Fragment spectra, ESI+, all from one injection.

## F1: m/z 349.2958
strong (>30%): 89.0599 133.0862 195.1230 [C8H19O5+ (C11H22 lost)]
medium (5-30%): 57.0704 [C4H9+] 71.0859 [C5H11+] 85.1014 [C6H13+] 90.9770 151.0967 [C6H15O4+ (C13H26O lost)] 227.2010
weak (<5%): 88.0706
[M+H]+ of C19H40O5; a weak lead is 2-[2-[2-(2-undecoxyethoxy)ethoxy]ethoxy]ethanol, CCCCCCCCCCCOCCOCCOCCOCCO or something close to it. Likely class: Organooxygen compounds. Eluted at 5.4 min.
Chance of each structure for C19H40O5 [M+H]+: 2-[2-[2-(2-undecoxyethoxy)ethoxy]ethoxy]ethanol, CCCCCCCCCCCOCCOCCOCCOCCO 0.69; other 0.31

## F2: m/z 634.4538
strong (>30%): 71.0860 [C5H11+] 89.0599 [C4H9O2+] 133.0861 [C6H13O3+] 226.9519
medium (5-30%): 85.1013 [C6H13+] 87.0441 [C4H7O2+] 90.9769 121.0648 [C8H9O+] 247.2065 [C17H27O+] 291.2313 [C19H31O2+]
Tentatively Nonoxynol-9, CCCCCCCCCc1ccc(OCCOCCOCCOCCOCCOCCOCCOCCOCCO)cc1 (C33H60O10, [M+NH4]+). Eluted at 5.4 min.
Chance of each structure for C33H60O10 [M+NH4]+: Nonoxynol-9, CCCCCCCCCc1ccc(OCCOCCOCCOCCOCCOCCOCCOCCOCCO)cc1 0.51; CCCCCCC(C)(C)c1ccc(OCCOCCOCCOCCOCCOCCOCCOCCOCCO)cc1 0.08; CCC(C)CC(C)(CC)c1ccc(OCCOCCOCCOCCOCCOCCOCCOCCOCCO)cc1 0.06; CCC(C)CCC(CC)c1ccc(OCCOCCOCCOCCOCCOCCOCCOCCOCCO)cc1 0.06; other 0.29

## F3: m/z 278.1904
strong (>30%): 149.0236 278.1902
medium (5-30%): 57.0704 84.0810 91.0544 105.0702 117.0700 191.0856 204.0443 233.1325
Ion formula C20H24N+; adduct and structure open. Eluted at 5.4 min.

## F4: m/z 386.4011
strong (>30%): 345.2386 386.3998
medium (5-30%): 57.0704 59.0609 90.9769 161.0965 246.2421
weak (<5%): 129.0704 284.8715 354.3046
Best ion formula, uncertain: C24H52NO2+. A better scan would help confirm this. Eluted at 5.4 min.

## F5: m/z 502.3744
strong (>30%): 71.0860 [C5H11+] 89.0599 121.0650 [C8H9O+] 133.0862 165.0916 [C10H13O2+] 359.2065 [C18H31O7+ (C9H21N lost)]
medium (5-30%): 57.0703 [C4H9+] 85.1015 [C6H13+] 177.1126 291.2319
[M+NH4]+ of C27H48O7; a weak lead is CCCCCCCCCc1ccc(OCCOCCOCCOCCOCCOCCO)cc1 or something close to it. Likely class: Benzene and substituted derivatives. Eluted at 5.4 min.
Chance of each structure for C27H48O7 [M+NH4]+: CCCCCCC(C)(C)c1ccc(OCCOCCOCCOCCOCCOCCO)cc1 0.21; CCCCCCCCCc1ccc(OCCOCCOCCOCCOCCOCCO)cc1 0.14; other 0.65

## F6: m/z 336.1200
strong (>30%): 336.1210 [precursor]
medium (5-30%): 57.0704 [C4H9+] 71.0859 [C5H11+] 73.0288 [C3H5O2+] 80.9481 85.1014 [C6H13+] 89.0599 90.9767 151.0964
weak (<5%): 69.0452
Likely Coumarin 314, CCOC(=O)c1cc2cc3c4c(c2oc1=O)CCCN4CCC3 (C18H19NO4, [M+Na]+). Eluted at 5.4 min.
Chance of each structure for C18H19NO4 [M+Na]+: Coumarin 314, CCOC(=O)c1cc2cc3c4c(c2oc1=O)CCCN4CCC3 0.72; other 0.28

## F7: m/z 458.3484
strong (>30%): 71.0859 [C5H11+] 85.1014 [C6H13+] 89.0599 121.0649 [C8H9O+] 133.0861 165.0912 [C10H13O2+] 315.1802 [C16H27O6+ (C9H21N lost)]
medium (5-30%): 209.1174 [C12H17O3+] 316.1829 441.3217 [C25H45O6+ (NH3 lost)]
[M+NH4]+ of C25H44O6; a weak lead is CCCCCCCCCc1ccc(OCCOCCOCCOCCOCCO)cc1 or something close to it. Likely class: Benzene and substituted derivatives. Eluted at 5.4 min.
Chance of each structure for C25H44O6 [M+NH4]+: CCCCCCC(C)(C)c1ccc(OCCOCCOCCOCCOCCO)cc1 0.28; CCCCCCCCCc1ccc(OCCOCCOCCOCCOCCO)cc1 0.14; other 0.58

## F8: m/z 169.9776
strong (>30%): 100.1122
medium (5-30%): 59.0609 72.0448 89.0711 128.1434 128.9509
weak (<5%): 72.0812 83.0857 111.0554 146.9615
Reads as inorganic or metal-containing ion. A better scan would help confirm this. Eluted at 5.4 min.

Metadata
MS platform: Q Exactive
Study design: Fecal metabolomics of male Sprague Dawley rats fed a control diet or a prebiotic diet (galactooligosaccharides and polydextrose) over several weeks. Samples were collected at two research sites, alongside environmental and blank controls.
Run details: material: sulfa drug standard mix (sulfamethazine, sulfamethizole, sulfachloropyridazine, amitriptyline, coumarin 314); run type: standard
Title: ONR RatStudy
Keywords: Sleep Deprivation
MassIVE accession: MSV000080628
